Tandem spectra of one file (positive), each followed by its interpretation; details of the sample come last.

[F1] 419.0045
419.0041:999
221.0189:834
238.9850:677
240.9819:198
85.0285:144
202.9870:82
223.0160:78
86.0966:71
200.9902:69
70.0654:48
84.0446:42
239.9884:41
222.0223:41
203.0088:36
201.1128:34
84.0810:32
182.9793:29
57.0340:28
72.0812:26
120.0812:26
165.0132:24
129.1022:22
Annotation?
Likely Sucralose, OCC1OC(OC2(CCl)OC(CCl)C(O)C2O)C(O)C(O)C1Cl or a close isomer (C12H19Cl3O8, [M+Na]+). Likely class: Organooxygen compounds. RT 143 s.
Fragment ions: 419.0041 = C12H19Cl3NaO8+ precursor; 240.9819 = C11H7Cl2O2+; 238.9850 = C6H10Cl2NaO4+; 223.0160 = C11H8ClO3+; 221.0189 = C6H11ClNaO5+; 203.0088 = C6H9ClNaO4+; 201.1128 = C10H17O4+; 85.0285 = C4H5O2+
Possible structures for C12H19Cl3O8 [M+Na]+ (probability): Sucralose, OCC1OC(OC2(CCl)OC(CCl)C(O)C2O)C(O)C(O)C1Cl (0.87); none of these (0.13)

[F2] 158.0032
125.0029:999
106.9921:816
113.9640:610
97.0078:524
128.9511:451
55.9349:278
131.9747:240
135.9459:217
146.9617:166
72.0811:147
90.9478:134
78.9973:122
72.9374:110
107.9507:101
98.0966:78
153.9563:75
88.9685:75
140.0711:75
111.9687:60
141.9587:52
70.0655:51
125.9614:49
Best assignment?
No confident formula. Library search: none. RT 150 s.

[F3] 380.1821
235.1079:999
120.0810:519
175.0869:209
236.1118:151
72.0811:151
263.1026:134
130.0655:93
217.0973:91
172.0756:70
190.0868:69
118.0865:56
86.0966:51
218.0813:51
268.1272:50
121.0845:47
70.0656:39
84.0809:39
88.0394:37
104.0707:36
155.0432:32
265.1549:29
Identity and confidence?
Tentatively Asp-Phe-Val, CC(C)C(NC(=O)C(Cc1ccccc1)NC(=O)C(N)CC(=O)O)C(=O)O or a related isomer (C18H25N3O6, [M+H]+). Likely class: Polypeptides. RT 145 s.
Fragment ions: 263.1026 = C13H15N2O4+; 235.1079 = C12H15N2O3+; 218.0813 = C12H12NO3+; 217.0973 = C12H13N2O2+; 190.0868 = C11H12NO2+; 175.0869 = C10H11N2O+; 172.0756 = C11H10NO+; 130.0655 = C9H8N+; 120.0810 = C8H10N+; 118.0865 = C5H12NO2+; 86.0966 = C5H12N+; 72.0811 = C4H10N+
Possible structures for C18H25N3O6 [M+H]+ (probability): Asp-Phe-Val, CC(C)C(NC(=O)C(Cc1ccccc1)NC(=O)C(N)CC(=O)O)C(=O)O (0.64); none of these (0.36)

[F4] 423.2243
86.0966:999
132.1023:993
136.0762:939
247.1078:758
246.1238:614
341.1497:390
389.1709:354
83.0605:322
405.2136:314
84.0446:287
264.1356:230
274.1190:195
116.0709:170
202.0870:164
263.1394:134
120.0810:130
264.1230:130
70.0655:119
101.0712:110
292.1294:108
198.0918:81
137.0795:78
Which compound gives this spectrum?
Tentatively Gln-Tyr-Ile, CCC(C)C(NC(=O)C(Cc1ccc(O)cc1)NC(=O)C(N)CCC(N)=O)C(=O)O or a related isomer (C20H30N4O6, [M+H]+). Likely class: Polypeptides. RT 140 s.
Fragment ions: 405.2136 = C20H29N4O5+ (loss of H2O); 341.1497 = C19H21N2O4+ (loss of CH10N2O2); 292.1294 = C14H18N3O4+; 274.1190 = C14H16N3O3+; 264.1356 = C13H18N3O3+; 264.1230 = C14H18NO4+; 263.1394 = C14H19N2O3+; 247.1078 = C13H15N2O3+; 246.1238 = C13H16N3O2+; 202.0870 = C12H12NO2+; 198.0918 = C13H12NO+; 136.0762 = C8H10NO+; 132.1023 = C6H14NO2+; 120.0810 = C8H10N+; 116.0709 = C5H10NO2+; 101.0712 = C4H9N2O+; 86.0966 = C5H12N+; 84.0446 = C4H6NO+; 83.0605 = C4H7N2+; 70.0655 = C4H8N+
Possible structures for C20H30N4O6 [M+H]+ (probability): Gln-Tyr-Leu, CC(C)CC(NC(=O)C(Cc1ccc(O)cc1)NC(=O)C(N)CCC(N)=O)C(=O)O (0.17); Gln-Tyr-Ile, CCC(C)C(NC(=O)C(Cc1ccc(O)cc1)NC(=O)C(N)CCC(N)=O)C(=O)O (0.14); none of these (0.69)

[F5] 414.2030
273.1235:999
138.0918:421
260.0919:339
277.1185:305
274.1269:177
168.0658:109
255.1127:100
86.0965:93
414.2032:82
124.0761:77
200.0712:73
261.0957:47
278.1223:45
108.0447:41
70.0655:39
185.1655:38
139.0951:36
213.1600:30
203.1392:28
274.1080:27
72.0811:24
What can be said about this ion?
Best ion formula, uncertain: C22H28N3O5+. Another ion of the same compound would help confirm this. RT 151 s.
Fragment ions: 414.2032 = C22H28N3O5+ precursor; 277.1185 = C14H17N2O4+; 273.1235 = C15H17N2O3+; 260.0919 = C14H14NO4+; 255.1127 = C15H15N2O2+; 200.0712 = C12H10NO2+; 168.0658 = C8H10NO3+; 138.0918 = C8H12NO+; 124.0761 = C7H10NO+; 108.0447 = C6H6NO+; 86.0965 = C5H12N+

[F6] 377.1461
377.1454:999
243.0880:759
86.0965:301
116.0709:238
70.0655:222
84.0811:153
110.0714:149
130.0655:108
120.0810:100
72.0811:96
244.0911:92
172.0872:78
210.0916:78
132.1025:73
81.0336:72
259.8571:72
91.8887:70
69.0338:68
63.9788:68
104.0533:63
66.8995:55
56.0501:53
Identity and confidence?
[M+H]+ of C17H20N4O6; best candidate, uncertain: Riboflavin, Cc1cc2nc3c(=O)[nH]c(=O)nc-3n(CC(O)C(O)C(O)CO)c2cc1C. Likely class: Pteridines and derivatives. RT 146 s.
Fragment ions: 377.1454 = C17H21N4O6+ precursor; 243.0880 = C12H11N4O2+; 210.0916 = C14H12NO+; 172.0872 = C10H10N3+; 132.1025 = C6H14NO2+; 130.0655 = C9H8N+; 120.0810 = C8H10N+; 116.0709 = C5H10NO2+; 110.0714 = C5H8N3+; 86.0965 = C5H12N+; 84.0811 = C5H10N+; 81.0336 = C5H5O+; 72.0811 = C4H10N+; 70.0655 = C4H8N+; 69.0338 = C4H5O+; 56.0501 = C3H6N+
Possible structures for C17H20N4O6 [M+H]+ (probability): Riboflavin, Cc1cc2nc3c(=O)[nH]c(=O)nc-3n(CC(O)C(O)C(O)CO)c2cc1C (0.70); Cc1cc2nc3[nH]c(=O)n(CC(O)C(O)C(O)CO)c(=O)c3nc2cc1C (0.10); Cc1cc2nc(-c3nnco3)c(=O)n(CC(O)C(O)C(O)CO)c2cc1C (0.07); Cc1cccc2c1nc1c(=O)n(C)c(=O)nc-1n2CC(O)C(O)C(O)CO (0.04); none of these (0.09)

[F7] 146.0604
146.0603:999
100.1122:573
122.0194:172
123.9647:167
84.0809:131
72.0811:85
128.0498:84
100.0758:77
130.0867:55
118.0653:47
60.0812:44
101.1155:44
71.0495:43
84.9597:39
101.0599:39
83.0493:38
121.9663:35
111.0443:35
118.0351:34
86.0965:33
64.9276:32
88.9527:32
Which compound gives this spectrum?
Composition C9H8NO+; not identified further. A better scan would help confirm this. Much of the strong signal is not assigned to this ion. RT 145 s.

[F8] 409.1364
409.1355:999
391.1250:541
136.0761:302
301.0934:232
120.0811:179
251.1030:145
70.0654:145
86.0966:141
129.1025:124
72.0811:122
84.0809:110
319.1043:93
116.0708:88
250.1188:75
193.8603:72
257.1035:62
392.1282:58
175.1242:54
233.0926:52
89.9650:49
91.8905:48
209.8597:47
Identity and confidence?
Losses from the precursor: H2O to 391.1250. Formula candidates: C17H21N4O8+ 0.76. The first would be C17H20N4O8 as [M+H]+. If C17H21N4O8+: main product ions: 391.1250 C17H19N4O7+, 319.1043 C14H15N4O5+, 257.1035 C13H13N4O2+, 251.1030 C12H15N2O4+, 250.1188 C12H16N3O3+, 233.0926 C12H13N2O3+, 175.1242 C11H15N2+, 136.0761 C8H10NO+, 129.1025 C6H13N2O+, 120.0811 C8H10N+, 116.0708 C5H10NO2+, 86.0966 C5H12N+, 84.0809 C5H10N+, 72.0811 C4H10N+, 70.0654 C4H8N+. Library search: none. RT 141 s.

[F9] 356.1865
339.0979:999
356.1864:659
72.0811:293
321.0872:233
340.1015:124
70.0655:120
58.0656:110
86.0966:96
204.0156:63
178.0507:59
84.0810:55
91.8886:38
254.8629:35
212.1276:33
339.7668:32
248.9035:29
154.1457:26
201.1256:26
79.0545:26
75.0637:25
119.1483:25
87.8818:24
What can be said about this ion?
Composition C21H26NO4+; not identified further. A better scan would help confirm this. Much of the strong signal is not assigned to this ion. RT 148 s.

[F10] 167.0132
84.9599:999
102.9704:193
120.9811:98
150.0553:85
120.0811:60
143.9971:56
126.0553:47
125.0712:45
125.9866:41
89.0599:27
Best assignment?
Likely inorganic or metal-containing ion. RT 149 s.

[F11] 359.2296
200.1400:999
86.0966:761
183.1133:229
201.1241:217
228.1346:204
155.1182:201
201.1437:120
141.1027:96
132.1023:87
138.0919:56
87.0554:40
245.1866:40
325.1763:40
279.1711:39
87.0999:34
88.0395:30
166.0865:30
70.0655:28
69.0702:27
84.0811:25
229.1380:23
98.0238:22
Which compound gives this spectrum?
Tentatively Asn-Leu-Ile, CCC(C)C(NC(=O)C(CC(C)C)NC(=O)C(N)CC(N)=O)C(=O)O or a related isomer (C16H30N4O5, [M+H]+). Likely class: Polypeptides. RT 150 s.
Fragment ions: 245.1866 = C12H25N2O3+; 228.1346 = C10H18N3O3+; 201.1241 = C9H17N2O3+; 200.1400 = C9H18N3O2+; 183.1133 = C9H15N2O2+; 155.1182 = C8H15N2O+; 141.1027 = C7H13N2O+; 138.0919 = C8H12NO+; 132.1023 = C6H14NO2+; 87.0554 = C3H7N2O+; 86.0966 = C5H12N+

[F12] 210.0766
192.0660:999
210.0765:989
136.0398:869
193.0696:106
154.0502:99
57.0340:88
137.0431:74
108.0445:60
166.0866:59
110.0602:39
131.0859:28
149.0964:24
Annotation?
Likely 2-hydroxy-5-(propanoylamino)benzoic acid, CCC(=O)Nc1ccc(O)c(C(=O)O)c1 (C10H11NO4, [M+H]+). Likely class: Benzene and substituted derivatives. RT 149 s.
Fragment ions: 210.0765 = C10H12NO4+ precursor; 192.0660 = C10H10NO3+ (loss of H2O); 166.0866 = C9H12NO2+ (loss of CO2); 154.0502 = C7H8NO3+ (piece *Nc1ccc(O)c(C(=O)O)c1); 136.0398 = C7H6NO2+ (loss of C3H6O2); 108.0445 = C6H6NO+; 57.0340 = C3H5O+
Possible structures for C10H11NO4 [M+H]+ (probability): 2-hydroxy-5-(propanoylamino)benzoic acid, CCC(=O)Nc1ccc(O)c(C(=O)O)c1 (0.75); 5-amino-2-hydroxy-3-propanoylbenzoic acid, CCC(=O)c1cc(N)cc(C(=O)O)c1O (0.05); none of these (0.20)

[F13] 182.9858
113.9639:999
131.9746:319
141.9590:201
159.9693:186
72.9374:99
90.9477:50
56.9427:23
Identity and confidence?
Likely inorganic or metal-containing ion. RT 151 s.

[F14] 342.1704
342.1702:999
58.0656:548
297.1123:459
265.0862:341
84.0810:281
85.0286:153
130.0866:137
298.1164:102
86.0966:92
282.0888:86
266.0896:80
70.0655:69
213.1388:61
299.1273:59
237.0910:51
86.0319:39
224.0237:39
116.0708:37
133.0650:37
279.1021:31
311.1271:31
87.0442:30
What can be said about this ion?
Composition C20H24NO4+; not identified further. Likely class: Aporphines. RT 147 s.
Fragment ions: 342.1702 = C20H24NO4+ precursor; 299.1273 = C18H19O4+ (loss of C2H5N); 297.1123 = C18H17O4+ (loss of C2H7N); 282.0888 = C17H14O4+•; 279.1021 = C18H15O3+ (loss of C2H9NO); 265.0862 = C17H13O3+ (loss of C3H11NO); 237.0910 = C16H13O2+; 133.0650 = C9H9O+; 130.0866 = C6H12NO2+; 116.0708 = C5H10NO2+; 87.0442 = C4H7O2+; 86.0966 = C5H12N+; 85.0286 = C4H5O2+; 84.0810 = C5H10N+; 70.0655 = C4H8N+; 58.0656 = C3H8N+
Possible structures for C20H23NO4 [M+H]+ (probability): Magnoflorine, COc1cc2c3c(c1[O-])-c1c(ccc(OC)c1O)CC3[N+](C)(C)CC2 (0.30); none of these (0.70)

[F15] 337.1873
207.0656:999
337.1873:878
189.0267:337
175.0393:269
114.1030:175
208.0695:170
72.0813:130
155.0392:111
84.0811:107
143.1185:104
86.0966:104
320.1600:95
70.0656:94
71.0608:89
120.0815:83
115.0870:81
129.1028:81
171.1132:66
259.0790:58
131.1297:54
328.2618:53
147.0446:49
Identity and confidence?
Likely Sinapoylagmatine, COc1cc(C=CC(=O)NCCCCN=C(N)N)cc(OC)c1O or a close isomer (C16H24N4O4, [M+H]+). Likely class: Cinnamic acids and derivatives. RT 146 s.
Fragment ions: 337.1873 = C16H25N4O4+ precursor; 320.1600 = C16H22N3O4+ (loss of NH3); 207.0656 = C11H11O4+; 175.0393 = C10H7O3+; 171.1132 = C8H15N2O2+; 147.0446 = C9H7O2+; 143.1185 = C7H15N2O+; 131.1297 = C5H15N4+; 129.1028 = C6H13N2O+; 120.0815 = C8H10N+; 115.0870 = C5H11N2O+; 114.1030 = C5H12N3+; 86.0966 = C5H12N+; 84.0811 = C5H10N+; 72.0813 = C4H10N+; 71.0608 = C3H7N2+; 70.0656 = C4H8N+
Possible structures for C16H24N4O4 [M+H]+ (probability): Sinapoylagmatine, COc1cc(C=CC(=O)NCCCCN=C(N)N)cc(OC)c1O (0.32); none of these (0.68)

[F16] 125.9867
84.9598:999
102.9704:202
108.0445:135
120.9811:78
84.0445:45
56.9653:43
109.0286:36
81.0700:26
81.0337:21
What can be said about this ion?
Likely calcium adduct ion: CaC3H4NO2+. RT 146 s.

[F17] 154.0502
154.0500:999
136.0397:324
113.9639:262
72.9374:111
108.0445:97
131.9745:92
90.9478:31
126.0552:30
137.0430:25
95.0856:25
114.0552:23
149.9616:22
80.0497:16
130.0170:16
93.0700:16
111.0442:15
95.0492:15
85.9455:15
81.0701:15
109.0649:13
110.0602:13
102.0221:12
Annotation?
Ion C7H8NO3+, likely [M+H]+ of C7H7NO3; structure open. RT 144 s.

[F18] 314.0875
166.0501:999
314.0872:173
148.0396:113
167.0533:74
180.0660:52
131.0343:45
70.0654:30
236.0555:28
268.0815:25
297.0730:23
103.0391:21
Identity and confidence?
Tentatively CC(O)(CC(Nc1cc(C(=O)O)ccc1O)C(=O)O)C(=O)O or a related isomer (C13H15NO8, [M+H]+). Likely class: Carboxylic acids and derivatives. RT 145 s.
Fragment ions: 314.0872 = C13H16NO8+ precursor; 180.0660 = C9H10NO3+; 166.0501 = C8H8NO3+; 148.0396 = C8H6NO2+; 131.0343 = C5H7O4+
Possible structures for C13H15NO8 [M+H]+ (probability): CC(O)(CC(Nc1cc(C(=O)O)ccc1O)C(=O)O)C(=O)O (0.37); none of these (0.63)

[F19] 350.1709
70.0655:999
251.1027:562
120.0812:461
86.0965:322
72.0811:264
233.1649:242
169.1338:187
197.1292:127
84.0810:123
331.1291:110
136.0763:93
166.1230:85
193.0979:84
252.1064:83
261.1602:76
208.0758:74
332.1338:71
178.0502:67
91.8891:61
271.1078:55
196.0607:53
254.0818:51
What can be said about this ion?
Best ion formula, uncertain: C17H24N3O5+. A better scan would help confirm this. RT 143 s.
Fragment ions: 271.1078 = C15H15N2O3+ (loss of C2H9NO2); 261.1602 = C15H21N2O2+ (loss of C2H3NO3); 254.0818 = C15H12NO3+ (loss of C2H12N2O2); 251.1027 = C12H15N2O4+ (loss of C5H9NO); 233.1649 = C14H21N2O+; 208.0758 = C14H10NO+; 197.1292 = C10H17N2O2+; 196.0607 = C9H10NO4+; 193.0979 = C10H13N2O2+; 178.0502 = C9H8NO3+; 169.1338 = C9H17N2O+; 166.1230 = C10H16NO+; 136.0763 = C8H10NO+; 120.0812 = C8H10N+; 86.0965 = C5H12N+; 84.0810 = C5H10N+; 72.0811 = C4H10N+; 70.0655 = C4H8N+
Possible structures for C17H23N3O5 [M+H]+ (probability): Ser-Phe-Pro, NC(CO)C(=O)NC(Cc1ccccc1)C(=O)N1CCCC1C(=O)O (0.46); none of these (0.54)

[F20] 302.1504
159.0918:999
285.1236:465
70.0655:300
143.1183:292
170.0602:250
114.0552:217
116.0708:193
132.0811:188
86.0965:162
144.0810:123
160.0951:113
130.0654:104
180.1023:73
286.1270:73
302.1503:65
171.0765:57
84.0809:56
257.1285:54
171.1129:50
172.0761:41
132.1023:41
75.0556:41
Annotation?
Likely trp-pro, NC(Cc1c[nH]c2ccccc12)C(=O)N1CCCC1C(=O)O or a close isomer (C16H19N3O3, [M+H]+). Likely class: Carboxylic acids and derivatives. RT 147 s.
Fragment ions: 302.1503 = C16H20N3O3+ precursor; 285.1236 = C16H17N2O3+ (loss of NH3); 257.1285 = C15H17N2O2+ (loss of CH3NO); 180.1023 = C10H14NO2+; 172.0761 = C11H10NO+; 171.1129 = C8H15N2O2+; 171.0765 = C7H11N2O3+; 170.0602 = C11H8NO+; 159.0918 = C10H11N2+; 144.0810 = C10H10N+; 143.1183 = C7H15N2O+; 132.1023 = C6H14NO2+; 132.0811 = C9H10N+; 130.0654 = C9H8N+; 116.0708 = C5H10NO2+; 114.0552 = C5H8NO2+; 86.0965 = C5H12N+; 84.0809 = C5H10N+; 75.0556 = C2H7N2O+; 70.0655 = C4H8N+
Possible structures for C16H19N3O3 [M+H]+ (probability): trp-pro, NC(Cc1c[nH]c2ccccc12)C(=O)N1CCCC1C(=O)O (0.79); none of these (0.21)

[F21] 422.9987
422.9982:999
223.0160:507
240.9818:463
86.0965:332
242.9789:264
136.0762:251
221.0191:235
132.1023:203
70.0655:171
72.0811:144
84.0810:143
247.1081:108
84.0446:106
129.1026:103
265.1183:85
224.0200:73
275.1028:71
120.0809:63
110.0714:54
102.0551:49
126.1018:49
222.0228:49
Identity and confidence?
Low-mass fragments fit 136.0762 C8H10NO+, 132.1023 C6H14NO2+, 129.1026 C6H13N2O+, 120.0809 C8H10N+, 110.0714 C5H8N3+, 102.0551 C4H8NO2+, 86.0965 C5H12N+, 84.0810 C5H10N+, 84.0446 C4H6NO+, 72.0811 C4H10N+, 70.0655 C4H8N+. Formula candidates: C15H17BrN2NaO4S+ 0.10. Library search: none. RT 144 s.

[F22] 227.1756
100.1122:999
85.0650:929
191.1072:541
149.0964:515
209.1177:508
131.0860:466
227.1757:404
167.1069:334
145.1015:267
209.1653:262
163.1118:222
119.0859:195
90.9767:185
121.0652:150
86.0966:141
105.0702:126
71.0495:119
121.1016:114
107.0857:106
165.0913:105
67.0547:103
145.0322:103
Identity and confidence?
Best ion formula, uncertain: C12H23N2O2+. RT 150 s.
Fragment ions: 227.1757 = C12H23N2O2+ precursor; 209.1653 = C12H21N2O+ (loss of H2O); 167.1069 = C10H15O2+ (loss of C2H8N2); 163.1118 = C11H15O+ (loss of CH8N2O); 149.0964 = C10H13O+ (loss of C2H10N2O); 145.1015 = C11H13+ (loss of CH10N2O2); 131.0860 = C10H11+ (loss of C2H12N2O2); 121.1016 = C9H13+; 121.0652 = C8H9O+; 119.0859 = C9H11+; 107.0857 = C8H11+; 105.0702 = C8H9+; 100.1122 = C6H14N+; 86.0966 = C5H12N+; 85.0650 = C5H9O+; 71.0495 = C4H7O+; 67.0547 = C5H7+

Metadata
Organism or sample type: Homo sapiens
MS platform: Q Exactive
Preparation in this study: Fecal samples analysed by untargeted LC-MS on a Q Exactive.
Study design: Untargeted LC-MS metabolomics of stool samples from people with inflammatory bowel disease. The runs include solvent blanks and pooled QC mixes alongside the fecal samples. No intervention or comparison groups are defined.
Material: feces
Clinical group: inflammatory bowel disease
Dataset: IBD Stool Samples Metabolomics
